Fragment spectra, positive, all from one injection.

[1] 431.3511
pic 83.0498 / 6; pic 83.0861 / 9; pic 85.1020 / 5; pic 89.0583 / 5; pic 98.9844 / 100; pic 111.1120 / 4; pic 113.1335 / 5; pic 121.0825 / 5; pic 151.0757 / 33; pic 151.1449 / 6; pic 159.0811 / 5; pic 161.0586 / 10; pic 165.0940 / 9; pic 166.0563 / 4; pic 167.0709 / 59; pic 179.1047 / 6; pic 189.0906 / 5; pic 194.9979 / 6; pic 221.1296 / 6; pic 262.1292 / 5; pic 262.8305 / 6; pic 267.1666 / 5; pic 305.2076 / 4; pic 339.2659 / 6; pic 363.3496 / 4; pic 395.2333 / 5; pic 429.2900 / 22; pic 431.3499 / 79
Tentative composition C28H47O3+. This scan alone may not settle the call. Retention time: 9.2 min.

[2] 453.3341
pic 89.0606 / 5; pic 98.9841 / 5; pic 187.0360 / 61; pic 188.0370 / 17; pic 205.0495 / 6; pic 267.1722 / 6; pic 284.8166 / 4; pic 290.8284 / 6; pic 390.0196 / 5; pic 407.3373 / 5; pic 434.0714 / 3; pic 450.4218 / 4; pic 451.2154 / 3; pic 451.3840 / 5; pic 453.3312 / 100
Formula candidates: C23H50O6P+ (56% of fragment height). Retention time: 9.2 min.

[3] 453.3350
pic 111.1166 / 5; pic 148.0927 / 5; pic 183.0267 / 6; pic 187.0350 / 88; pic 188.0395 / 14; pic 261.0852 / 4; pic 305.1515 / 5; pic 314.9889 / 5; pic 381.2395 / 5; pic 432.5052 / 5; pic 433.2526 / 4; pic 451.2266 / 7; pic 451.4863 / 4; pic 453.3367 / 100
Tentative composition C30H45O3+. This scan alone may not settle the call. Much of the strong signal is not assigned to this ion. Retention time: 9.2 min.

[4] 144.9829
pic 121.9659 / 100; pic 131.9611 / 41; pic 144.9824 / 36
Reads as inorganic or metal-containing ion. (p = 0.80). Retention time: 9.2 min.

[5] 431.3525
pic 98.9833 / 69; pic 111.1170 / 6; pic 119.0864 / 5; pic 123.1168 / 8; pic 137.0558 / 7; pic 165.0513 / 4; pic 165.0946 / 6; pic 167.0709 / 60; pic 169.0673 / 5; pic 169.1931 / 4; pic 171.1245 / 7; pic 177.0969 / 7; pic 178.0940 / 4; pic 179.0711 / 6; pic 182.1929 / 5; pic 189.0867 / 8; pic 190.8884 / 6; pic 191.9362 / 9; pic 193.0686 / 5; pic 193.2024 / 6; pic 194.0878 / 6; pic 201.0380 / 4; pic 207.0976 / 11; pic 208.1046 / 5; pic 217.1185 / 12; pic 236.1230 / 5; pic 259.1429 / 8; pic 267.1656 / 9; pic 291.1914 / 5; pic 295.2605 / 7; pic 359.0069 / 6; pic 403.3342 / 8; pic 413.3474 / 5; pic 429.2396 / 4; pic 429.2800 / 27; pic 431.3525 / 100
Tentative composition C28H47O3+. Retention time: 9.2 min.

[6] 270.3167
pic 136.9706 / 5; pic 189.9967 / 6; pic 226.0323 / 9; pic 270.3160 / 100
Tentative composition C18H40N+. This scan alone may not settle the call. Retention time: 9.2 min.

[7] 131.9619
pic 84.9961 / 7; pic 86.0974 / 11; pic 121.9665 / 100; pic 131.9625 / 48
Reads as inorganic or metal-containing ion. This scan alone may not settle the call. (p = 0.77). Retention time: 9.2 min.

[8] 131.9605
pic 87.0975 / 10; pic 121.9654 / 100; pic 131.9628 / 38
Reads as inorganic or metal-containing ion. This scan alone may not settle the call. (p = 0.76). Retention time: 9.2 min.

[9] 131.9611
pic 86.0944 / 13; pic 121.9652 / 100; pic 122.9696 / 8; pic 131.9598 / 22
Reads as inorganic or metal-containing ion. (p = 0.80). Retention time: 9.2 min.

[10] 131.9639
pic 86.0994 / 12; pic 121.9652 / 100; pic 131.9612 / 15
Reads as inorganic or metal-containing ion. This scan alone may not settle the call. (p = 0.62). Retention time: 9.3 min.

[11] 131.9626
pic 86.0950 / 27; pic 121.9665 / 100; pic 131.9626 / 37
Reads as inorganic or metal-containing ion. This scan alone may not settle the call. (p = 0.64). Retention time: 9.3 min.

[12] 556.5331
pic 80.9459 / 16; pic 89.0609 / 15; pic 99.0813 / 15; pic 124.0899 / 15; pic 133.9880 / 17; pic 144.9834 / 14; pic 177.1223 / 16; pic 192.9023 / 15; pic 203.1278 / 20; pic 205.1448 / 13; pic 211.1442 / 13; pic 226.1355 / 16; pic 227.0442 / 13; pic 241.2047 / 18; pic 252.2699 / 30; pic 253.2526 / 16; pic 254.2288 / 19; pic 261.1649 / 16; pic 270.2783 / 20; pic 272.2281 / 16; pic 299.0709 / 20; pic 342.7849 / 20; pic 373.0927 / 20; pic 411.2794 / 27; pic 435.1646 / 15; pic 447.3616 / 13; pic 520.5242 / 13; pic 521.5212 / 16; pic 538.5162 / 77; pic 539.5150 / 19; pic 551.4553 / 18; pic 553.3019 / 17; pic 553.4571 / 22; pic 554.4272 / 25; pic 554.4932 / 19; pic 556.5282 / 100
Ion formula C34H70NO4+; adduct and structure open. This scan alone may not settle the call. Retention time: 9.4 min.

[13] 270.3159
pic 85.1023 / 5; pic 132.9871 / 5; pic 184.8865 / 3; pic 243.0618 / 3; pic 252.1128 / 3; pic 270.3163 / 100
Ion formula C18H40N+; adduct and structure open. Retention time: 9.4 min.

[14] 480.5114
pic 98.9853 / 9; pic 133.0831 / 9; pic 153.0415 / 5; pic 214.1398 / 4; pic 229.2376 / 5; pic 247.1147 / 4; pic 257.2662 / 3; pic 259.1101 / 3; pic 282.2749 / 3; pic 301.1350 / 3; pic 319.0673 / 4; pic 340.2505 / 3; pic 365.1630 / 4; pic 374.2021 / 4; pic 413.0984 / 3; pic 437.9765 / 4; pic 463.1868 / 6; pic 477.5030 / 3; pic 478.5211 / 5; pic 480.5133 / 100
Tentative composition C32H66NO+. This scan alone may not settle the call. Retention time: 9.4 min.

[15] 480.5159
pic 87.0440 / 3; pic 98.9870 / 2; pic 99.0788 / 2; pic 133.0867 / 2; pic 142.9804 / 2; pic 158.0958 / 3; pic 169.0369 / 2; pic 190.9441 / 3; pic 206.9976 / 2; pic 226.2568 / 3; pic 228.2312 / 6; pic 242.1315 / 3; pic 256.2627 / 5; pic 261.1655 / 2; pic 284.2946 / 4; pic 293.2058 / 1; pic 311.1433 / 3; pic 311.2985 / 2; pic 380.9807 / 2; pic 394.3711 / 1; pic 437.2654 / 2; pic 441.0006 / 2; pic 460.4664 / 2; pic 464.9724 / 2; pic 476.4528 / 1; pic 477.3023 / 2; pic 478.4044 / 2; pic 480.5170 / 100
Small ions: 158.0958 C11H12N+, 87.0440 C4H7O2+. Formula candidates: C32H66NO+ (26% of fragment height). Retention time: 9.5 min.

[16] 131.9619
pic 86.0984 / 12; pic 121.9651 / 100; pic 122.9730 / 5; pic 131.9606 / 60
Reads as inorganic or metal-containing ion. (p = 0.80). Retention time: 9.5 min.

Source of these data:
Organism or sample type: Homo sapiens
MS platform: maXis impact HD
Material: stool (fecal swab)
Method: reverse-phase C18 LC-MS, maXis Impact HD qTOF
Extract: 90% ethanol-water
Dataset: American Gut Phase 1 - Metabolomics
Keywords: human, stool, fecal, metabolome
